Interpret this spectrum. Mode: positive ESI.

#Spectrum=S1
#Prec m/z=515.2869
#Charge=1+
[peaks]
[274.2161,4];
[211.1695,100] (C13H23O2+);
[193.1589,63] (C13H21O+);
[175.1483,42] (C13H19+);
[161.0802,5] (C7H13O4+);
[151.1482,6] (C11H19+);
[137.0961,9] (C9H13O+);
[135.1171,62] (C10H15+);
[133.1016,11] (C10H13+);
[123.0810,6] (C8H11O+);
[121.1015,6] (C9H13+);
[120.9185,4];
[119.0860,23] (C9H11+);
[109.1016,46] (C8H13+);
[109.0288,8] (C6H5O2+);
[105.0187,15] (C3H5O4+);
[95.0861,7] (C7H11+);
[87.0084,7] (C3H3O3+);
[77.9894,4];
[69.0707,4] (C5H9+)
Best ion formula, uncertain: C26H43O10+. RT 7.0 min.

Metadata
Organism or sample type: Hibiscus sabdariffa
MS platform: Orbitrap Fusion
This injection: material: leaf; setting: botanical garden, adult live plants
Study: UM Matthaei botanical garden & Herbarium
Tags: Plant peptides
